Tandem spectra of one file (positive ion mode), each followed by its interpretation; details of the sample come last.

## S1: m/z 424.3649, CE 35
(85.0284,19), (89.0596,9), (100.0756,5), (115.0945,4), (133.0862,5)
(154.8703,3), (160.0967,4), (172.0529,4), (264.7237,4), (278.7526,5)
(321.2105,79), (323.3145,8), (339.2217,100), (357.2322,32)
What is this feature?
Best ion formula, uncertain: C22H50NO6+. A better scan would help confirm this. Much of the strong signal is not assigned to this ion. Elutes at 2.5 min.

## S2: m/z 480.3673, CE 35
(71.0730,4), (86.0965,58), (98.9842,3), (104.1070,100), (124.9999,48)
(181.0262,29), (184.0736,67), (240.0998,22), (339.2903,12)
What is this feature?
Small ions: 104.1070 C5H14NO+, 86.0965 C5H12N+. The spectrum may be mixed. Elutes at 2.5 min.

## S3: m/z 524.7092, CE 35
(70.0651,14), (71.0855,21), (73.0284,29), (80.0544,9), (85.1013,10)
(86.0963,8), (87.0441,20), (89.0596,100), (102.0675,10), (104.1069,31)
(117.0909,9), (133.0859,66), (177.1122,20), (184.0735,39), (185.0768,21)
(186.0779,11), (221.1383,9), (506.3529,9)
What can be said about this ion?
Small ions: 117.0909 C6H13O2+, 104.1069 C5H14NO+, 89.0596 C4H9O2+, 87.0441 C4H7O2+, 86.0963 C5H12N+, 85.1013 C6H13+, 73.0284 C3H5O2+, 71.0855 C5H11+, 70.0651 C4H8N+. The spectrum may be mixed. Elutes at 2.5 min.

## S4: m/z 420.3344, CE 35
(149.0235,5), (171.1380,100) = C10H19O2+
Annotation?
[M+NH4]+ of C22H42O6; best candidate, uncertain: Triethylene glycol bis(2-ethylhexanoate), CCCCC(CC)C(=O)OCCOCCOCCOC(=O)C(CC)CCCC. Elutes at 2.5 min.
Structure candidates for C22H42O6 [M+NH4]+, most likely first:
- Triethylene glycol bis(2-ethylhexanoate), CCCCC(CC)C(=O)OCCOCCOCCOC(=O)C(CC)CCCC 60%
- other 40%

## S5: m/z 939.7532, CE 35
(96.8849,28), (132.0131,41), (339.2194,67), (404.7000,53), (639.4875,100) = C36H68N2O5P+
What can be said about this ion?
Best ion formula, uncertain: C54H104N2O8P+. Elutes at 2.5 min.

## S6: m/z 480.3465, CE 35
(71.0855,9) = C5H11+, (85.1012,7) = C6H13+, (86.0964,16) = C5H12N+, (89.0597,35), (104.1070,100) = C5H14NO+
(124.9998,12) = C2H6O4P+, (133.0859,24), (177.1122,8), (184.0734,28) = C5H15NO4P+, (283.1751,29)
(465.3789,19)
Identity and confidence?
Tentatively the lipid LPC O-16:1 (C24H50NO6P, [M+H]+). Elutes at 2.6 min.

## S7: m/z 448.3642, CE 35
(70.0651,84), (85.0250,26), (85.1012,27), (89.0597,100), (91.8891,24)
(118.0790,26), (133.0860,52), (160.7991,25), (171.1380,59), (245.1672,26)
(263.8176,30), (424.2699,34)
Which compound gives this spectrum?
Ranked ion formulas (unconfirmed): C24H50NO6+ (52% of fragment height). Small ions: 171.1380 C10H19O2+, 89.0597 C4H9O2+, 85.1012 C6H13+, 70.0651 C4H8N+. Elutes at 2.6 min.

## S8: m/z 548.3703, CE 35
(73.0283,27) = C3H5O2+, (85.1009,10) = C6H13+, (86.0595,7) = C4H8NO+, (86.0965,10) = C5H12N+, (87.0440,26) = C4H7O2+
(89.0596,100), (104.1069,28) = C5H14NO+, (133.0858,71), (177.1122,23), (184.0734,43) = C5H15NO4P+
(199.1257,15), (221.1385,16), (376.0995,9), (434.7934,10), (530.3600,10) = C28H53NO6P+
(548.3682,54) = C28H55NO7P+ precursor
Identity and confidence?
Ion C28H55NO7P+, likely [M+H]+ of C28H54NO7P; structure open. The spectrum may be mixed. Elutes at 2.6 min.

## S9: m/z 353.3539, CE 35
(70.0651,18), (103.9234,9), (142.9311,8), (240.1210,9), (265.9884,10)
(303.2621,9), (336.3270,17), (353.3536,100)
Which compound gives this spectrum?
Composition C22H45N2O+; not identified further. A better scan would help confirm this. Elutes at 2.6 min.

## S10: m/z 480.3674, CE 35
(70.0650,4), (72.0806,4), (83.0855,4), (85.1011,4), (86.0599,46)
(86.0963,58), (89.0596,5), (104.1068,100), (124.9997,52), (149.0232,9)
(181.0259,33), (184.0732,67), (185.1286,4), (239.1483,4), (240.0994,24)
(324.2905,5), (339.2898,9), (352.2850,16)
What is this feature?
Small ions: 104.1068 C5H14NO+, 89.0596 C4H9O2+, 86.0963 C5H12N+, 86.0599 C4H8NO+. The spectrum may be mixed. Elutes at 2.6 min.

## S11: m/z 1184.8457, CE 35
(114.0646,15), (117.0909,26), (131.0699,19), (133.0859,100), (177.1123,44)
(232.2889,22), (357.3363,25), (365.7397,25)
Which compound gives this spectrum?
Small ions: 131.0699 C6H11O3+, 117.0909 C6H13O2+. Elutes at 2.6 min.

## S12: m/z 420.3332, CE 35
(73.0285,3), (149.0233,4), (171.1380,100) = C10H19O2+
Identity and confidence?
[M+NH4]+ of C22H42O6; best candidate, uncertain: Triethylene glycol bis(2-ethylhexanoate), CCCCC(CC)C(=O)OCCOCCOCCOC(=O)C(CC)CCCC. Elutes at 2.6 min.
Structure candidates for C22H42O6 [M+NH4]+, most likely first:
- Triethylene glycol bis(2-ethylhexanoate), CCCCC(CC)C(=O)OCCOCCOCCOC(=O)C(CC)CCCC 59%
- other 41%

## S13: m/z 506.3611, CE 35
(70.0650,4) = C4H8N+, (72.0807,7) = C4H10N+, (73.0284,4) = C3H5O2+, (86.0599,100) = C4H8NO+, (86.0963,15) = C5H12N+
(89.0597,7), (104.1069,38) = C5H14NO+, (124.9998,15) = C2H6O4P+, (133.0860,5), (181.0258,5) = C5H10O5P+
(184.0734,20) = C5H15NO4P+, (185.1285,12), (240.0994,10) = C8H19NO5P+, (350.3060,15) = C22H40NO2+, (378.3016,31) = C23H40NO3+
(417.3123,6) = C23H46O4P+, (488.3875,11), (506.3615,83) = C26H53NO6P+ precursor
Annotation?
Likely the lipid LPC O-18:2 (C26H52NO6P, [M+H]+). The spectrum may be mixed. Elutes at 2.7 min.

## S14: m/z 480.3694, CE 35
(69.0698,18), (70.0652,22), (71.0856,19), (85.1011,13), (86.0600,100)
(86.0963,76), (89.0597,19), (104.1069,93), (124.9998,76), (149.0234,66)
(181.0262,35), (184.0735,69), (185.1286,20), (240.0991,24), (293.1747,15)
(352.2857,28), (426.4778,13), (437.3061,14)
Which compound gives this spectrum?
Small ions: 104.1069 C5H14NO+, 89.0597 C4H9O2+, 86.0963 C5H12N+, 86.0600 C4H8NO+, 85.1011 C6H13+, 71.0856 C5H11+, 70.0652 C4H8N+, 69.0698 C5H9+. The spectrum may be mixed. Elutes at 2.7 min.

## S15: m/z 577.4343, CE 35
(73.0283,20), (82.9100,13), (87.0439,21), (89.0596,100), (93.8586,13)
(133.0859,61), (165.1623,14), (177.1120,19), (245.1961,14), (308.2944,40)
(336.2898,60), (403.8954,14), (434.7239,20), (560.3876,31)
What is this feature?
Ranked ion formulas (unconfirmed): C30H62N2O6P+ (62% of fragment height). Small ions: 89.0596 C4H9O2+, 87.0439 C4H7O2+, 73.0283 C3H5O2+. The spectrum may be mixed. Elutes at 2.7 min.

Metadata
Organism: Homo sapiens
MS platform: Obitrap ID-X Tribrid
This injection: time: 2-10 days (fresh, pre-placement); material: tibial bone; method: reversed-phase C18, positive ESI, lipidomics; clinical group: deceased body donor; decomposition stage: Fresh
Title: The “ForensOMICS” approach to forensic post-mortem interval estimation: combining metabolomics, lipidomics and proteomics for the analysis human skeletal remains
